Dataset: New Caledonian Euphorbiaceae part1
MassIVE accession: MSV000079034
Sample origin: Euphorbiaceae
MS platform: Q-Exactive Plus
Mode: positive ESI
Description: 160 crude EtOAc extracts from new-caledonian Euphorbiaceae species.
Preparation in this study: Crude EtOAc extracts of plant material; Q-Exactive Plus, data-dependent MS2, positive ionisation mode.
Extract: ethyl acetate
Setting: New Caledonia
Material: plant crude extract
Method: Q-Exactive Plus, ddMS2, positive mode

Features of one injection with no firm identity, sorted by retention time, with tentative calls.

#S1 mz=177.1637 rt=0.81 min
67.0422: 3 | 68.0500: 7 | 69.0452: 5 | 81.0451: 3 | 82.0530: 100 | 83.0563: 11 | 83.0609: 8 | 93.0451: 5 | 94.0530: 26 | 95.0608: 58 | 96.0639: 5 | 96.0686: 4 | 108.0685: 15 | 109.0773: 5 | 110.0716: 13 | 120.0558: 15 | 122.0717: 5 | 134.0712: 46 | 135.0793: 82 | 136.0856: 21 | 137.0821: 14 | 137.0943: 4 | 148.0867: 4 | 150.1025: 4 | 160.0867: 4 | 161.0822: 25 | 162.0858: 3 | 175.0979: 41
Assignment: Unknown.

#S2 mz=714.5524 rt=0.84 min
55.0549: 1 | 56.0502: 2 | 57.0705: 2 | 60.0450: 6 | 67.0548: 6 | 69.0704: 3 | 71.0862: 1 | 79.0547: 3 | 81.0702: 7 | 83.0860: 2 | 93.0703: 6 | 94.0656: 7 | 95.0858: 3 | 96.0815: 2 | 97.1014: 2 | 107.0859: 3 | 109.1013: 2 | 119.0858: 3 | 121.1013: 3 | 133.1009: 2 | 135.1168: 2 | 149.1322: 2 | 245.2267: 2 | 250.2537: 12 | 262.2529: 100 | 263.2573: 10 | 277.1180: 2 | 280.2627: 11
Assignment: Low-mass fragments fit 94.0656 C6H8N+, 93.0703 C7H9+, 81.0702 C6H9+, 67.0548 C5H7+, 60.0450 C2H6NO+.

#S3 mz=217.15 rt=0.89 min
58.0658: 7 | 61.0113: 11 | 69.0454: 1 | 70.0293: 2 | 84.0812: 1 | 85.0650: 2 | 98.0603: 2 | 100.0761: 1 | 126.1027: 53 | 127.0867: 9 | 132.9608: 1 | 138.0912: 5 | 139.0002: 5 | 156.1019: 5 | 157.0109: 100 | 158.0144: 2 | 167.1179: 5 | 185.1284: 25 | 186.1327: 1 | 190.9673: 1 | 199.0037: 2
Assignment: Low-mass fragments fit 58.0658 C3H8N+.

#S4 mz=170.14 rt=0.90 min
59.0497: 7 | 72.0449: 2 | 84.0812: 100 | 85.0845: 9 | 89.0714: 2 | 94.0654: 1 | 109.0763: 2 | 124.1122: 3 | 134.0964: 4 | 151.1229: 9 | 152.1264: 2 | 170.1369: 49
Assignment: Unknown.

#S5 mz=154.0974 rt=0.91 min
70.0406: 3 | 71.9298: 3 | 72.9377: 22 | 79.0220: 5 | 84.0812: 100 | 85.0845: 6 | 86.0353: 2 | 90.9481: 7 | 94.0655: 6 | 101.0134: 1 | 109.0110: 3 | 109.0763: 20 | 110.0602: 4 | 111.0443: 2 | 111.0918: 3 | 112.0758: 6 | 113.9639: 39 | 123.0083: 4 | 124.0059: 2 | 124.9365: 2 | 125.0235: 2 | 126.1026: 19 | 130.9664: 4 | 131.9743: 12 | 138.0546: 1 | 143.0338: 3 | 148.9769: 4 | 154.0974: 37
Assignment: Low-mass fragments fit 112.0758 C6H10NO+, 109.0763 C6H9N2+, 94.0655 C6H8N+, 84.0812 C5H10N+.

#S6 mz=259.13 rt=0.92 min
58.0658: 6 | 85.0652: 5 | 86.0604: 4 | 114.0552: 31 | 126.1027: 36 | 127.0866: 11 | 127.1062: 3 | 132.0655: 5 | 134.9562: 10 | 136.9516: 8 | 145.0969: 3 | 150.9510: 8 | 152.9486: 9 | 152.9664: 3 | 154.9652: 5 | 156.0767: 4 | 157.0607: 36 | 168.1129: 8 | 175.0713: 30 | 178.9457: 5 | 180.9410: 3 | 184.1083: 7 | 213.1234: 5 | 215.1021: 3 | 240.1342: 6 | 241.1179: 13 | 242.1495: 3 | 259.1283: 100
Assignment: Low-mass fragments fit 168.1129 C8H14N3O+, 157.0607 C6H9N2O3+, 145.0969 C6H13N2O2+, 132.0655 C5H10NO3+, 127.0866 C6H11N2O+, 114.0552 C5H8NO2+, 86.0604 C4H8NO+, 85.0652 C5H9O+, 58.0658 C3H8N+.

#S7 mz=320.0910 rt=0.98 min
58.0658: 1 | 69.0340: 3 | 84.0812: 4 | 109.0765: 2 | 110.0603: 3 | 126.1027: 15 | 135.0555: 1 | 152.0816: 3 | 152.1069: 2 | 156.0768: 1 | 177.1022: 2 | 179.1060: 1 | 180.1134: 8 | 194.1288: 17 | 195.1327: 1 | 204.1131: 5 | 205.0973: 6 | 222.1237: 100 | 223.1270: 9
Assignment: Not annotated.

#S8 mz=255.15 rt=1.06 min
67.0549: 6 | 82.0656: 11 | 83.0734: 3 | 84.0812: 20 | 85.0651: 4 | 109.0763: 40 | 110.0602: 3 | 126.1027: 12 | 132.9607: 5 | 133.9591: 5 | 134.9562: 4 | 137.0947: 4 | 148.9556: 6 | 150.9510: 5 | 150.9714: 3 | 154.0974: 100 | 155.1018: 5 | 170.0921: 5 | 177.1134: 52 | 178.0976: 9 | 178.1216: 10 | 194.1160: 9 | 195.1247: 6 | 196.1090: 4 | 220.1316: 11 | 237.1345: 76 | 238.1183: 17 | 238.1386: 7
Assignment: Low-mass fragments fit 109.0763 C6H9N2+, 84.0812 C5H10N+, 82.0656 C5H8N+, 67.0549 C5H7+.

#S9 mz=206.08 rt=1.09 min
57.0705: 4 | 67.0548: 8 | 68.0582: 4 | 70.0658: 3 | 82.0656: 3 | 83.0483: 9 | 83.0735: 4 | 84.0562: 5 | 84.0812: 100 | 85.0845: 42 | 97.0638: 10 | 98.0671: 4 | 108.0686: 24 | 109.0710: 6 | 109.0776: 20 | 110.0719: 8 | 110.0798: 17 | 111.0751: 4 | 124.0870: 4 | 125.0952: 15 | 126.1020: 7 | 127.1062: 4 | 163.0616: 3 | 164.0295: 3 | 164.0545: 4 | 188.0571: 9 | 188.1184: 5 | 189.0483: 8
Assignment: Low-mass fragments fit 84.0812 C5H10N+, 67.0548 C5H7+.

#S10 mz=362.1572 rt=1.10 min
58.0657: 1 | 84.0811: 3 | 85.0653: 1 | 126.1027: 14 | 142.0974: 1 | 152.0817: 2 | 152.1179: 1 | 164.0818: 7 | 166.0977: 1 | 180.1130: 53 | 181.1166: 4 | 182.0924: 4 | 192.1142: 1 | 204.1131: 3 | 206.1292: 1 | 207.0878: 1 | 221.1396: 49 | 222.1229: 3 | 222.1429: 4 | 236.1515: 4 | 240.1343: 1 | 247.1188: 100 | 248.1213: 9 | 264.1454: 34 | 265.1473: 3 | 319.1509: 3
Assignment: Unassigned.

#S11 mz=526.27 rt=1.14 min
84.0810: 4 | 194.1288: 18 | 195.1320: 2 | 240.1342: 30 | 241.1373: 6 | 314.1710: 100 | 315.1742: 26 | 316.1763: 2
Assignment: No confident match or formula.

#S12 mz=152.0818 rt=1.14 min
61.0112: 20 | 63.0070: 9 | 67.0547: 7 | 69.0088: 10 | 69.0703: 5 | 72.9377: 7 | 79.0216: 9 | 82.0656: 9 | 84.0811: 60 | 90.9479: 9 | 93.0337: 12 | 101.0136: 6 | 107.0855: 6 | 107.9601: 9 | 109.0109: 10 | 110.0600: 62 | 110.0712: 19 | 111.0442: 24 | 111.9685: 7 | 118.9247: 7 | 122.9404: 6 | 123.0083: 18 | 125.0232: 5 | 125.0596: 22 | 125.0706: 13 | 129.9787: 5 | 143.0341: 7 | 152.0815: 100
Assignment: Low-mass fragments fit 125.0596 C7H9O2+, 111.0442 C6H7O2+, 110.0712 C5H8N3+, 110.0600 C6H8NO+, 107.0855 C8H11+, 93.0337 C6H5O+, 84.0811 C5H10N+, 82.0656 C5H8N+, 69.0703 C5H9+, 69.0088 C2HN2O+, 67.0547 C5H7+.

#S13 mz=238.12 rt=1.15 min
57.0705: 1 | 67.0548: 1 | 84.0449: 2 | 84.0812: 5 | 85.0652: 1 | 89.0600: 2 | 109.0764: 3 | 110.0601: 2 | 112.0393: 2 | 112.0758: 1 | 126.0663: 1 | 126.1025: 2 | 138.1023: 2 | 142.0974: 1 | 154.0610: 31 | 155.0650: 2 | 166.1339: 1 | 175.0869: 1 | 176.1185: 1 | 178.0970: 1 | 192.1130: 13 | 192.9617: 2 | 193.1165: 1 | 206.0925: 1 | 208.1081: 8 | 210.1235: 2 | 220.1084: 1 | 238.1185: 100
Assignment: Low-mass fragments fit 154.0610 C6H8N3O2+, 112.0393 C5H6NO2+, 110.0601 C6H8NO+, 109.0764 C6H9N2+, 84.0812 C5H10N+, 84.0449 C4H6NO+.

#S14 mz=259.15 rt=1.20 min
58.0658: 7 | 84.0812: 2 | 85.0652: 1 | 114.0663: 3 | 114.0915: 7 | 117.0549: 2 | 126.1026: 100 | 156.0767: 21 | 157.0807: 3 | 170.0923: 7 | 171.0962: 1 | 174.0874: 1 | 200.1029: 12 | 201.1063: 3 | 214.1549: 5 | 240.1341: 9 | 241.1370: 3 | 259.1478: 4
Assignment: Low-mass fragments fit 170.0923 C7H12N3O2+, 156.0767 C6H10N3O2+, 58.0658 C3H8N+.

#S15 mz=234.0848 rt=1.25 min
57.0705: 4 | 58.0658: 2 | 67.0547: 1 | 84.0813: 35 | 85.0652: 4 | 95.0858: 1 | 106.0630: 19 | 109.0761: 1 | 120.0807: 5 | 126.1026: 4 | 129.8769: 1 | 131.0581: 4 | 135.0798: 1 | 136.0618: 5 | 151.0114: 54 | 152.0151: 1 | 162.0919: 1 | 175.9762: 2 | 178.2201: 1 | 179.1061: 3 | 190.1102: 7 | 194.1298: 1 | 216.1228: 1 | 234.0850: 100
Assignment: Low-mass fragments fit 85.0652 C5H9O+, 84.0813 C5H10N+, 57.0705 C4H9+.
